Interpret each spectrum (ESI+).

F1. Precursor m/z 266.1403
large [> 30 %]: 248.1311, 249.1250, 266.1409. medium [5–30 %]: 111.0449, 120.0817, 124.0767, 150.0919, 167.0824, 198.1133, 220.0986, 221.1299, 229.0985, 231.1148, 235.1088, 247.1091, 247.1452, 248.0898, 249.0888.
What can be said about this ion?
Best ion formula, uncertain: C14H20NO4+. Retention time: 3.2 min.

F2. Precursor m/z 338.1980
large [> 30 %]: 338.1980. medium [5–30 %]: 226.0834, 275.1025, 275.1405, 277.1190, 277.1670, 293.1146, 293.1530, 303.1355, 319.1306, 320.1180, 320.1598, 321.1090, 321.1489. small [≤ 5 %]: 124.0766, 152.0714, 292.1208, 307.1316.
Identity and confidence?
Best ion formula, uncertain: C18H28NO5+. This ion alone may not settle the call. Retention time: 3.2 min.

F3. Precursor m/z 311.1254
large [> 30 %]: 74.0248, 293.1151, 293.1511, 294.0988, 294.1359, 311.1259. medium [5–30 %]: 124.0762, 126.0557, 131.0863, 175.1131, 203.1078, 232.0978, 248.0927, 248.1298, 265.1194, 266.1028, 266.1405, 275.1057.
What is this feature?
C14H19N2O6+; most likely C14H18N2O6 as [M+H]+. No structure assigned. Confidence 0.87. Retention time: 3.1 min.
Possible structures for C14H18N2O6 [M+H]+ (probability): O=C(O)CCCCN=CC=C1C=C(C(=O)O)NC(C(=O)O)C1, p=0.30 | Glutamyltyrosine, NC(CCC(=O)NC(Cc1ccc(O)cc1)C(=O)O)C(=O)O, p=0.06 | not listed, p=0.64
Fragment ions: m/z 74.0248 C2H4NO2+ | m/z 124.0762 C7H10NO+ | m/z 126.0557 C6H8NO2+ | m/z 131.0863 C10H11+ | m/z 175.1131 C12H15O+ | m/z 203.1078 C13H15O2+ | m/z 232.0978 C13H14NO3+ loss of CH5NO3 | m/z 248.0927 C13H14NO4+ loss of CH5NO2 | m/z 265.1194 C13H17N2O4+ loss of CH2O2 | m/z 266.1028 C13H16NO5+ loss of CH3NO | m/z 275.1057 C14H15N2O4+ loss of 2 H2O | m/z 293.1151 C14H17N2O5+ loss of H2O | m/z 294.0988 C14H16NO6+ loss of NH3 | m/z 311.1259 C14H19N2O6+ (precursor)

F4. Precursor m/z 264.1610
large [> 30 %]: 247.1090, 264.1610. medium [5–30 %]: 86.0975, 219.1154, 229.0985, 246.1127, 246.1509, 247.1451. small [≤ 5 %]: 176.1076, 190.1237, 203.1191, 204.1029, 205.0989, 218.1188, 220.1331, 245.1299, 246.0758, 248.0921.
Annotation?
Composition C15H22NO3+; not identified further. This scan alone may not settle the call. Retention time: 3.2 min.

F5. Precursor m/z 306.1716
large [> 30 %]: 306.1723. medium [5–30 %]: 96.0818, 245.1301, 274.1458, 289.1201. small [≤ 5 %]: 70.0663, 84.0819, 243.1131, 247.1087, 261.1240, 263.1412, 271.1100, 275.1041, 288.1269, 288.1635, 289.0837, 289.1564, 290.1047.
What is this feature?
Best ion formula, uncertain: C17H24NO4+. This scan alone may not settle the call. Retention time: 3.1 min.

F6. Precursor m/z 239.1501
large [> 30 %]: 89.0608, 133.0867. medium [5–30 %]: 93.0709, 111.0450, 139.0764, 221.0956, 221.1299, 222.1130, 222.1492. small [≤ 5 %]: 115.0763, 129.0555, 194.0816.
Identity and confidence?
[M+H]+ of C10H22O6; a weak lead is pentaethylene glycol, OCCOCCOCCOCCOCCO or something close to it. Confidence 0.57. Retention time: 3.1 min.
Possible structures for C10H22O6 [M+H]+ (probability): pentaethylene glycol, OCCOCCOCCOCCOCCO, p=0.43 | 4-[2-[2-(2-hydroxyethoxy)ethoxy]ethoxy]butane-1,3-diol, OCCOCCOCCOCC(O)CCO, p=0.04 | 2-[2-[1-[2-(2-hydroxyethoxy)ethoxy]ethoxy]ethoxy]ethanol, CC(OCCOCCO)OCCOCCO, p=0.03 | not listed, p=0.50
Fragment ions: m/z 89.0608 C4H9O2+ | m/z 93.0709 C7H9+ | m/z 111.0450 C6H7O2+ | m/z 115.0763 C6H11O2+ | m/z 129.0555 C6H9O3+ | m/z 139.0764 C8H11O2+

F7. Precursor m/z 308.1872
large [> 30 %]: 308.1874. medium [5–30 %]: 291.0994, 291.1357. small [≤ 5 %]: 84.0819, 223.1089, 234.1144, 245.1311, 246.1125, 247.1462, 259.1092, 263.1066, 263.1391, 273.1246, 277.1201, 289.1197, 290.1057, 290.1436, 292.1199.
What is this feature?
Low-mass fragments fit 84.0819 C5H10N+. Possible markers: 84.0819 (lysine or pipecolate immonium). Retention time: 3.1 min.

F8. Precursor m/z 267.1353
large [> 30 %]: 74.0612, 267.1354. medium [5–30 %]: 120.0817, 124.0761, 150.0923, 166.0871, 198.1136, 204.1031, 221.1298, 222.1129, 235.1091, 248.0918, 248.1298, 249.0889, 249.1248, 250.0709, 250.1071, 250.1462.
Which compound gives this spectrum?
[M+H]+ of C13H18N2O4; probably H-Thr-Phe-OH, CC(O)C(N)C(=O)NC(Cc1ccccc1)C(=O)O or a near isomer. Class: Carboxylic acids and derivatives. Confidence 0.78. Retention time: 3.1 min.
Possible structures for C13H18N2O4 [M+H]+ (probability): H-Thr-Phe-OH, CC(O)C(N)C(=O)NC(Cc1ccccc1)C(=O)O, p=0.48 | not listed, p=0.52
Fragment ions: m/z 74.0612 C3H8NO+ | m/z 120.0817 C8H10N+ | m/z 124.0761 C7H10NO+ | m/z 150.0923 C9H12NO+ | m/z 166.0871 C9H12NO2+ | m/z 198.1136 C10H16NO3+ loss of C3H3NO | m/z 204.1031 C12H14NO2+ loss of CH5NO2 | m/z 221.1298 C12H17N2O2+ loss of CH2O2 | m/z 222.1129 C12H16NO3+ loss of CH3NO | m/z 235.1091 C12H15N2O3+ loss of CH4O | m/z 249.1248 C13H17N2O3+ loss of H2O | m/z 267.1354 C13H19N2O4+ (precursor)

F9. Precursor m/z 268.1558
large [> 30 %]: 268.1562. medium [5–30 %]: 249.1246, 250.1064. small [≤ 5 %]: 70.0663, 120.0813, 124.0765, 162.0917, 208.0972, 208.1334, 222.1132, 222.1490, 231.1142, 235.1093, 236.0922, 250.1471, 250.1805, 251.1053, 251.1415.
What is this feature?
C14H22NO4+; most likely C14H21NO4 as [M+H]+. No structure assigned. Retention time: 3.2 min.

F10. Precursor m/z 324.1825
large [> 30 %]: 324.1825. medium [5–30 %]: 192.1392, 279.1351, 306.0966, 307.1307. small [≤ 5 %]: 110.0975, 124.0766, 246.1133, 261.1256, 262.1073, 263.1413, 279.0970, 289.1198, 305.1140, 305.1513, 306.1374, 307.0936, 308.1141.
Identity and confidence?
Best ion formula, uncertain: C17H26NO5+. This ion alone may not settle the call. Retention time: 3.1 min.

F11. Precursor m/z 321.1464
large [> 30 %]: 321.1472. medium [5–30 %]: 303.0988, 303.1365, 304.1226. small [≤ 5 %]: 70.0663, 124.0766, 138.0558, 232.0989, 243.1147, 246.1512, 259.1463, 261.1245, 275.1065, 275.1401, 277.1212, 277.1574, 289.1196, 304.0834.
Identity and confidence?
Best ion formula, uncertain: C16H21N2O5+. Confidence 0.81. Retention time: 3.1 min.
Fragment ions: m/z 70.0663 C4H8N+ | m/z 124.0766 C7H10NO+ | m/z 138.0558 C7H8NO2+ | m/z 232.0989 C13H14NO3+ loss of C3H7NO2 | m/z 243.1147 C14H15N2O2+ loss of C2H6O3 | m/z 246.1512 C15H20NO2+ loss of CHNO3 | m/z 259.1463 C15H19N2O2+ loss of CH2O3 | m/z 261.1245 C14H17N2O3+ loss of C2H4O2 | m/z 275.1401 C15H19N2O3+ loss of CH2O2 | m/z 277.1212 C14H17N2O4+ loss of C2H4O | m/z 277.1574 C15H21N2O3+ loss of CO2 | m/z 289.1196 C15H17N2O4+ loss of CH4O | m/z 303.1365 C16H19N2O4+ loss of H2O | m/z 321.1472 C16H21N2O5+ (precursor)

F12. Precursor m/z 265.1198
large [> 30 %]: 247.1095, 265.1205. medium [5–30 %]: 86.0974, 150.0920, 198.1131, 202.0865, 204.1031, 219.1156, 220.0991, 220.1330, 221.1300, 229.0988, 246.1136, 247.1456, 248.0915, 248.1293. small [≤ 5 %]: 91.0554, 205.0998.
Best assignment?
C13H17N2O4+; most likely C13H16N2O4 as [M+H]+. No structure assigned. Confidence 0.80. Retention time: 3.1 min.
Fragment ions: m/z 86.0974 C5H12N+ | m/z 91.0554 C7H7+ | m/z 150.0920 C9H12NO+ | m/z 198.1131 C10H16NO3+ loss of C3HNO | m/z 202.0865 C12H12NO2+ loss of CH5NO2 | m/z 204.1031 C12H14NO2+ loss of CH3NO2 | m/z 220.0991 C12H14NO3+ loss of CH3NO | m/z 221.1300 C12H17N2O2+ loss of CO2 | m/z 229.0988 C13H13N2O2+ loss of 2 H2O | m/z 247.1095 C13H15N2O3+ loss of H2O | m/z 265.1205 C13H17N2O4+ (precursor)

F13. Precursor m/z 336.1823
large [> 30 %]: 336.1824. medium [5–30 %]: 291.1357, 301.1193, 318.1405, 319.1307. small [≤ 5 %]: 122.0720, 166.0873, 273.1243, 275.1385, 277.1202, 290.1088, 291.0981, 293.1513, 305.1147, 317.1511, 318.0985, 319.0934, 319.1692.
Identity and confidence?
Best ion formula, uncertain: C18H26NO5+. This spectrum alone may not be enough to confirm it. Retention time: 3.1 min.

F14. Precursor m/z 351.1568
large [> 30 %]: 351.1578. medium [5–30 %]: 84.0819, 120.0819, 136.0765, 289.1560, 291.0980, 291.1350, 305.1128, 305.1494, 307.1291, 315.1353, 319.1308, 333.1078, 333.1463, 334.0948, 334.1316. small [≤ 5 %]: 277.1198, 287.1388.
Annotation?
Best ion formula, uncertain: C17H23N2O6+. Confidence 0.75. Retention time: 3.2 min.
Fragment ions: m/z 84.0819 C5H10N+ | m/z 120.0819 C8H10N+ | m/z 136.0765 C8H10NO+ | m/z 277.1198 C14H17N2O4+ loss of C3H6O2 | m/z 287.1388 C13H21NO6+• | m/z 289.1560 C16H21N2O3+ loss of CH2O3 | m/z 291.0980 C14H15N2O5+ loss of C3H8O | m/z 291.1350 C15H19N2O4+ loss of C2H4O2 | m/z 307.1291 C15H19N2O5+ loss of C2H4O | m/z 315.1353 C17H19N2O4+ loss of 2 H2O | m/z 319.1308 C16H19N2O5+ loss of CH4O | m/z 333.1463 C17H21N2O5+ loss of H2O | m/z 334.1316 C17H20NO6+ loss of NH3 | m/z 351.1578 C17H23N2O6+ (precursor)

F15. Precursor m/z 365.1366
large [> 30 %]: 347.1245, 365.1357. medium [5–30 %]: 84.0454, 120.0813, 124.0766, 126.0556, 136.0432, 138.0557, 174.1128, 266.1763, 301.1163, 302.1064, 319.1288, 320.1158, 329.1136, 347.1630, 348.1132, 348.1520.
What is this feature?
Best ion formula, uncertain: C17H21N2O7+. This scan alone may not settle the call. Confidence 0.76. Retention time: 3.2 min.
Fragment ions: m/z 84.0454 C4H6NO+ | m/z 120.0813 C8H10N+ | m/z 124.0766 C7H10NO+ | m/z 126.0556 C6H8NO2+ | m/z 138.0557 C7H8NO2+ | m/z 174.1128 C8H16NO3+ | m/z 301.1163 C13H19NO7+• | m/z 319.1288 C16H19N2O5+ loss of CH2O2 | m/z 320.1158 C16H18NO6+ loss of CH3NO | m/z 329.1136 C17H17N2O5+ loss of 2 H2O | m/z 347.1245 C17H19N2O6+ loss of H2O | m/z 365.1357 C17H21N2O7+ (precursor)

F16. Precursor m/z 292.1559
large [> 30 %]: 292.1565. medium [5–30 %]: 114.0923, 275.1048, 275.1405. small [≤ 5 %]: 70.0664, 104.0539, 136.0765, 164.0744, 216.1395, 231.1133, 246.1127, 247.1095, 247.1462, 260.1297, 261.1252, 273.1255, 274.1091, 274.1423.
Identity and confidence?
C16H22NO4+; most likely C16H21NO4 as [M+H]+. No structure assigned. Retention time: 3.2 min.

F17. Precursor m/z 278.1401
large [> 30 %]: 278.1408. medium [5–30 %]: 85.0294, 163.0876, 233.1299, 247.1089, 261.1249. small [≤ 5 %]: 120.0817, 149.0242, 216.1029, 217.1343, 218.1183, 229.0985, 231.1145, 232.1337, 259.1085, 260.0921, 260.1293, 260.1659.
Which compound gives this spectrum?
C15H20NO4+; most likely C15H19NO4 as [M+H]+. No structure assigned. Retention time: 3.1 min.

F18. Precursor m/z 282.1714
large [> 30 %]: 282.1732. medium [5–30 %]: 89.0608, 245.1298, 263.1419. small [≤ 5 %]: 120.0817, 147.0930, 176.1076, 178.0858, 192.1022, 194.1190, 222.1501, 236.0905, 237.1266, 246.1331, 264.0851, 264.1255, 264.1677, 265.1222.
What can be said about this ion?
Best ion formula, uncertain: C15H24NO4+. Retention time: 3.1 min.

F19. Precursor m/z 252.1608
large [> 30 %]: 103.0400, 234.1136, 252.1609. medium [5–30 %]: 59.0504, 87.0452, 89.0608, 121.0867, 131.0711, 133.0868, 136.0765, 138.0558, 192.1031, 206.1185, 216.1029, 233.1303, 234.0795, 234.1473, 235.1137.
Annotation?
C14H22NO3+; most likely C14H21NO3 as [M+H]+. No structure assigned. Confidence 0.78. Retention time: 3.1 min.
Fragment ions: m/z 59.0504 C3H7O+ | m/z 87.0452 C4H7O2+ | m/z 103.0400 C4H7O3+ | m/z 131.0711 C6H11O3+ | m/z 136.0765 C8H10NO+ | m/z 138.0558 C7H8NO2+ | m/z 192.1031 C11H14NO2+ loss of C3H8O | m/z 206.1185 C12H16NO2+ loss of C2H6O | m/z 252.1609 C14H22NO3+ (precursor)

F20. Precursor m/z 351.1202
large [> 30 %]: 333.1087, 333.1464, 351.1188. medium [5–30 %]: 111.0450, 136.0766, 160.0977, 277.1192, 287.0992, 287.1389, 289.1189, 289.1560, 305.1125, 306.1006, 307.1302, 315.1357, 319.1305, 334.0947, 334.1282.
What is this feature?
Best ion formula, uncertain: C16H19N2O7+. Confidence 0.52. Retention time: 3.1 min.
Fragment ions: m/z 111.0450 C6H7O2+ | m/z 136.0766 C8H10NO+ | m/z 160.0977 C7H14NO3+ | m/z 277.1192 C14H17N2O4+ loss of C2H2O3 | m/z 289.1189 C15H17N2O4+ loss of CH2O3 | m/z 306.1006 C15H16NO6+ loss of CH3NO | m/z 307.1302 C15H19N2O5+ loss of CO2 | m/z 333.1087 C16H17N2O6+ loss of H2O | m/z 334.0947 C16H16NO7+ loss of NH3 | m/z 351.1188 C16H19N2O7+ (precursor)

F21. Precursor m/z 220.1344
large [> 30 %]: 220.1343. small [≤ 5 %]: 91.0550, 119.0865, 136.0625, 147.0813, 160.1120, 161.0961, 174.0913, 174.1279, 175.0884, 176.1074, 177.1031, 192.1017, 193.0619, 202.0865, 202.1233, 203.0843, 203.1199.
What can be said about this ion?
C13H18NO2+; most likely C13H17NO2 as [M+H]+. No structure assigned. Confidence 0.82. Retention time: 3.2 min.
Fragment ions: m/z 91.0550 C7H7+ | m/z 119.0865 C9H11+ | m/z 147.0813 C10H11O+ loss of C3H7NO | m/z 160.1120 C11H14N+ loss of C2H4O2 | m/z 161.0961 C11H13O+ loss of C2H5NO | m/z 174.0913 C11H12NO+ loss of C2H6O | m/z 174.1279 C12H16N+ loss of CH2O2 | m/z 176.1074 C11H14NO+ loss of C2H4O | m/z 202.1233 C13H16NO+ loss of H2O | m/z 220.1343 C13H18NO2+ (precursor)

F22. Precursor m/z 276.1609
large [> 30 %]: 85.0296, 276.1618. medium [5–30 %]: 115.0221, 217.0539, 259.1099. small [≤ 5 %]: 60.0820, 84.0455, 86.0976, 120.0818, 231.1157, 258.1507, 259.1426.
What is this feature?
Best ion formula, uncertain: C16H22NO3+. Confidence 0.67. Retention time: 3.1 min.
Fragment ions: m/z 60.0820 C3H10N+ | m/z 84.0455 C4H6NO+ | m/z 85.0296 C4H5O2+ | m/z 86.0976 C5H12N+ | m/z 120.0818 C8H10N+ | m/z 258.1507 C16H20NO2+ loss of H2O | m/z 276.1618 C16H22NO3+ (precursor)

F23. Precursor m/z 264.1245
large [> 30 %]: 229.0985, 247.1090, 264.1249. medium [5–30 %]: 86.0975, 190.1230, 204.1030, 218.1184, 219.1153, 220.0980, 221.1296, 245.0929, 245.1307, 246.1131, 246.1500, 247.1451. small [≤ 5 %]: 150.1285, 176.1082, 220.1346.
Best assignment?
Best ion formula, uncertain: C14H18NO4+. Retention time: 3.1 min.

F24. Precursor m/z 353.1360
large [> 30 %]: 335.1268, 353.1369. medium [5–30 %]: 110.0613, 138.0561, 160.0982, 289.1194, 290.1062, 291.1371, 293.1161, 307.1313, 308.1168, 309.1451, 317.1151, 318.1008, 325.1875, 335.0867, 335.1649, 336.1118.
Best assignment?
Best ion formula, uncertain: C16H21N2O7+. Confidence 0.85. Retention time: 3.1 min.
Fragment ions: m/z 110.0613 C6H8NO+ | m/z 138.0561 C7H8NO2+ | m/z 160.0982 C7H14NO3+ | m/z 289.1194 C15H17N2O4+ loss of CH2O2 + H2O | m/z 291.1371 C15H19N2O4+ loss of CH2O3 | m/z 293.1161 C14H17N2O5+ loss of C2H4O2 | m/z 307.1313 C15H19N2O5+ loss of CH2O2 | m/z 309.1451 C15H21N2O5+ loss of CO2 | m/z 317.1151 C16H17N2O5+ loss of 2 H2O | m/z 318.1008 C16H16NO6+ loss of H2O + NH3 | m/z 335.1268 C16H19N2O6+ loss of H2O | m/z 336.1118 C16H18NO7+ loss of NH3 | m/z 353.1369 C16H21N2O7+ (precursor)

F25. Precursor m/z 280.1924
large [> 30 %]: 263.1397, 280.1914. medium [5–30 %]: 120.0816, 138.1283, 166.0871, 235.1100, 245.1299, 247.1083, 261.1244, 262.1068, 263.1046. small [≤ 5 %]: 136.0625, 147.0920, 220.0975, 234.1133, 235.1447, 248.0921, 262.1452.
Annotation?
Best ion formula, uncertain: C16H26NO3+. Retention time: 3.1 min.

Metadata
Listed for the study as a whole: Synechococcus, environmental samples
Mass spectrometer: Q Exactive
This injection: method: Pos mode, MS2
Data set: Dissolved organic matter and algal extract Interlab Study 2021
Keywords: Marine water, Phytoplankton
Accession: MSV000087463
